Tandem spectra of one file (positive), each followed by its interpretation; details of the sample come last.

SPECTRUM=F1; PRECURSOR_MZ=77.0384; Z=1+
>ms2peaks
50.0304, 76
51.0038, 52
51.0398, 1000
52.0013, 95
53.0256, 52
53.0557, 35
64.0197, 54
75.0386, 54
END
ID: The ion is C6H5+. This ion alone may not settle the call. Much of the strong signal is not assigned to this ion. Elutes at 0.8 min.

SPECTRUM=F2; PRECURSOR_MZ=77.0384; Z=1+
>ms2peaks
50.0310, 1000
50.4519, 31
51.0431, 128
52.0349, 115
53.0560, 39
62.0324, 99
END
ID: The ion is C6H5+. This ion alone may not settle the call. Much of the strong signal is not assigned to this ion. Elutes at 0.8 min.

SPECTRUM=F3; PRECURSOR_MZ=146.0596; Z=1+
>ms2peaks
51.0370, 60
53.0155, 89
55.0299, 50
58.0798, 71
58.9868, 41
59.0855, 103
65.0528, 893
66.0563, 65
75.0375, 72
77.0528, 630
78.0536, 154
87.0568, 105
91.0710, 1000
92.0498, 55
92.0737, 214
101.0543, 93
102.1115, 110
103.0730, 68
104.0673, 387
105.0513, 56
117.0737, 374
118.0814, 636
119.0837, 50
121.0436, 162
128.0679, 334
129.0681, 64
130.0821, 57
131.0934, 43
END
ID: The ion is C9H8NO+. This scan alone may not settle the call. Elutes at 0.9 min.

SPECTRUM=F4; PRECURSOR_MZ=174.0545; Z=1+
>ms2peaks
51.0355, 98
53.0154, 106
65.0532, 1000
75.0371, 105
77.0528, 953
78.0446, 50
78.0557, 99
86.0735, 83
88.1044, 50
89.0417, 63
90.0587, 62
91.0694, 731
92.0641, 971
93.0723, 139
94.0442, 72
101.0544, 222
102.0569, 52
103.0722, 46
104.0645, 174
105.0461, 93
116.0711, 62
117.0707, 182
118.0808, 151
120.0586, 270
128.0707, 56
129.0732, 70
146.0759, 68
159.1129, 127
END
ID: The ion is C10H8NO2+. This scan alone may not settle the call. Much of the strong signal is not assigned to this ion. Elutes at 0.9 min.

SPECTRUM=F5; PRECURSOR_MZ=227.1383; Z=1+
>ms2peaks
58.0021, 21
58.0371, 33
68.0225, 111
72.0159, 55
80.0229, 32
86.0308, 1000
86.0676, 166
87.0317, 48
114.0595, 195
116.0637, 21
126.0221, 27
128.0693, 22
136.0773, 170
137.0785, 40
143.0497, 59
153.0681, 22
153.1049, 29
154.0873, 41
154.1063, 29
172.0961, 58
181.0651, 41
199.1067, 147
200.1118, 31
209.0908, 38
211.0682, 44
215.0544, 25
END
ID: Ion formula probably C11H19N2O3+. This scan alone may not settle the call. Much of the strong signal is not assigned to this ion. Elutes at 1.0 min.

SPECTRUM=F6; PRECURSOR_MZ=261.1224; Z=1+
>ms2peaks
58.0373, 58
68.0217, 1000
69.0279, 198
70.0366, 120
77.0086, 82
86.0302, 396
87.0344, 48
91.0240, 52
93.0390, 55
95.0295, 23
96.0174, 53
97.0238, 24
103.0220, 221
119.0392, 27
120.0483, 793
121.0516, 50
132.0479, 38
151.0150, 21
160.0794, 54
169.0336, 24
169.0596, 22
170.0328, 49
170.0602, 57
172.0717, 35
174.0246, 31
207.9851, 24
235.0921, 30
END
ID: The ion is C14H17N2O3+. This scan alone may not settle the call. Much of the strong signal is not assigned to this ion. Elutes at 1.0 min.

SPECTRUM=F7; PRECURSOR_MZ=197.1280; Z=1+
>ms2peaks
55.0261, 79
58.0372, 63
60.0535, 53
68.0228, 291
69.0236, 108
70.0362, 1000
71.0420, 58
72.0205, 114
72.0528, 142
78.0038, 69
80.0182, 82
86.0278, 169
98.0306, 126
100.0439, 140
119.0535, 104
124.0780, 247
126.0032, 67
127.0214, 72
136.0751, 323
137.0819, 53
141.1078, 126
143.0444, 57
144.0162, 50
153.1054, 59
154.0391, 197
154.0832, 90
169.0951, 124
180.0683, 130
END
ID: The ion is C10H17N2O2+. This scan alone may not settle the call. Much of the strong signal is not assigned to this ion. Elutes at 1.0 min.

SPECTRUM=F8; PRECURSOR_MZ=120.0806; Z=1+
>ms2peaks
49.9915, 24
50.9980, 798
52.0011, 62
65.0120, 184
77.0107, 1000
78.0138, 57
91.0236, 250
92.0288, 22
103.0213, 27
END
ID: Ion formula probably C8H10N+. This scan alone may not settle the call. Much of the strong signal is not assigned to this ion. Elutes at 1.0 min.

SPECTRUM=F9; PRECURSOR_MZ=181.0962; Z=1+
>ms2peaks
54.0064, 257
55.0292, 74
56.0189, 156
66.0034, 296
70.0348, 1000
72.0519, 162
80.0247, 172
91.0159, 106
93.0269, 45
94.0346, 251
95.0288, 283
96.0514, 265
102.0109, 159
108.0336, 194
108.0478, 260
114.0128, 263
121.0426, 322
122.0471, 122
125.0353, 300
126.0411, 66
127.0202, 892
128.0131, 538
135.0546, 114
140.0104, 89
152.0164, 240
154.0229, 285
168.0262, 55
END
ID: The ion is C9H13N2O2+. This scan alone may not settle the call. Much of the strong signal is not assigned to this ion. Elutes at 1.1 min.

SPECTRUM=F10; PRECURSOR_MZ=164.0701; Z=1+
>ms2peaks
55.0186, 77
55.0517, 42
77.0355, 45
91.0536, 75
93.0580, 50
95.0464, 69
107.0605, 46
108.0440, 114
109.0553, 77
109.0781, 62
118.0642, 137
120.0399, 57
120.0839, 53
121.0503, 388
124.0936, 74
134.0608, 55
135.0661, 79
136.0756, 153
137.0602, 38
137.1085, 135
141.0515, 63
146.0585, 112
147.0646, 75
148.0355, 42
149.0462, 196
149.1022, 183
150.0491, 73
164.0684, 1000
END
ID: The ion is C9H10NO2+. (p = 0.98). Elutes at 1.1 min.
Peak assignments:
- m/z 55.0186 C3H3O+
- m/z 91.0536 C7H7+ (loss of C2H3NO2)
- m/z 108.0440 C6H6NO+ (loss of C3H4O)
- m/z 118.0642 C8H8N+ (loss of CH2O2)
- m/z 134.0608 C8H8NO+ (loss of CH2O)
- m/z 136.0756 C8H10NO+ (loss of CO)
- m/z 137.0602 C8H9O2+ (loss of HCN)
- m/z 146.0585 C9H8NO+ (loss of H2O)
- m/z 164.0684 precursor
Ranked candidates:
- 30% Adrenalone, CNCC(=O)c1ccc(O)c(O)c1 as [M+H-H2O]+
- 7% 6-methyl-6,7-dihydro-1H-cyclopenta[b]pyridine-2,5-dione, CC1Cc2[nH]c(=O)ccc2C1=O as [M+H]+
- 3% 3,6-dimethyl-2H,6H-furo[2,3-c]pyridin-2-one, Cc1c2ccn(C)cc-2oc1=O as [M+H]+
- 60% something else

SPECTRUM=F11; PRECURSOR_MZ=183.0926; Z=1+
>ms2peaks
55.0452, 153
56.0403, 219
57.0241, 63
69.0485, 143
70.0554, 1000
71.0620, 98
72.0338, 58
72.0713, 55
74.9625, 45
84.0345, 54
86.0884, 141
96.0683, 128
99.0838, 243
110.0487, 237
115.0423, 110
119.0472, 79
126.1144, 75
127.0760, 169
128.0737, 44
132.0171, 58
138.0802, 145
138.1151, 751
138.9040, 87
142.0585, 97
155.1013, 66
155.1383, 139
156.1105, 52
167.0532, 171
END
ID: Ion formula probably C12H11N2+. This scan alone may not settle the call. Elutes at 1.1 min.

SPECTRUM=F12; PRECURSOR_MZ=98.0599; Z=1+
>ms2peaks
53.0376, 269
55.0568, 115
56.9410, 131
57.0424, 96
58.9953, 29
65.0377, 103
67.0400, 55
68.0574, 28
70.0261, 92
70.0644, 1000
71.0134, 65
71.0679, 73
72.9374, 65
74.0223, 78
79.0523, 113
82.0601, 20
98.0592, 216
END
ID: Likely formula C5H7NO ([M+H]+, ion C5H8NO+). This scan alone may not settle the call. (p = 0.82). Elutes at 1.2 min.
Peak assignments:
- m/z 53.0376 C4H5+ (loss of CH3NO)
- m/z 70.0644 C4H8N+ (loss of CO)
- m/z 98.0592 precursor
Ranked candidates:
- 11% 3,4-dihydro-2H-pyrrole-5-carbaldehyde, O=CC1=NCCC1 as [M+H]+
- 6% Proline, O=C(O)C1CCCN1 as [M+H-H2O]+
- 3% 5-methyl-6H-1,3-oxazine, CC1=CN=COC1 as [M+H]+
- 80% something else

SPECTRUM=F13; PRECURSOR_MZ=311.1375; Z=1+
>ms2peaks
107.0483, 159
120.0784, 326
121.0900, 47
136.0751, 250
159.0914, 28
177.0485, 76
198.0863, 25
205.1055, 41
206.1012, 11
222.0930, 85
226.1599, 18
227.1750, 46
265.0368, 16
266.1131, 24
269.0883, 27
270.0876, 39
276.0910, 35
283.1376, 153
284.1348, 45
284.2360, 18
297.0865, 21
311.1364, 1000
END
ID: Likely formula C18H18N2O3 ([M+H]+, ion C18H19N2O3+). (p = 0.87). Elutes at 1.2 min.
Peak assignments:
- m/z 107.0483 C7H7O+
- m/z 136.0751 C8H10NO+
- m/z 159.0914 C10H11N2+
- m/z 311.1364 precursor
Ranked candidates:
- 34% cyclo(L-Tyr-Phe), O=C1NC(Cc2ccc(O)cc2)C(=O)NC1Cc1ccccc1 as [M+H]+
- 3% Tyr-Phe, NC(Cc1ccc(O)cc1)C(=O)NC(Cc1ccccc1)C(=O)O as [M+H-H2O]+
- 63% something else

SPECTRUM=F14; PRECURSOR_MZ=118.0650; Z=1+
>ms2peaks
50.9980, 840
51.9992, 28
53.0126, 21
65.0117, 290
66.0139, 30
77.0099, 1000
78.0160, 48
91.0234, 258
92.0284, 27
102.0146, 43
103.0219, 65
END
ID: Ion formula probably C8H8N+. This scan alone may not settle the call. Much of the strong signal is not assigned to this ion. Elutes at 1.3 min.

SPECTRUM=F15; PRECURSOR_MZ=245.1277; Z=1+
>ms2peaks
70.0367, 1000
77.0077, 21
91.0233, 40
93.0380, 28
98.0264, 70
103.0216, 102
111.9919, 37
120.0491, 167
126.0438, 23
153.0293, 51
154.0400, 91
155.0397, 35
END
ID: Ion formula probably C14H17N2O2+. This scan alone may not settle the call. Much of the strong signal is not assigned to this ion. Elutes at 1.3 min.

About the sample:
Species: Antarctic bacteria
Instrument: Agilent QTOF
Study design: Antarctic bacterial strains were grown in several culture media and exposed to elicitors (sodium nitroprusside, lipopolysaccharide, coculture) to activate silent secondary metabolite production. Ethyl acetate extracts were profiled by LC-QTOF-MS/MS and molecular networking, with uninoculated media as controls.
Sample: treatment: sodium nitroprusside (SNP); medium: M1
Project: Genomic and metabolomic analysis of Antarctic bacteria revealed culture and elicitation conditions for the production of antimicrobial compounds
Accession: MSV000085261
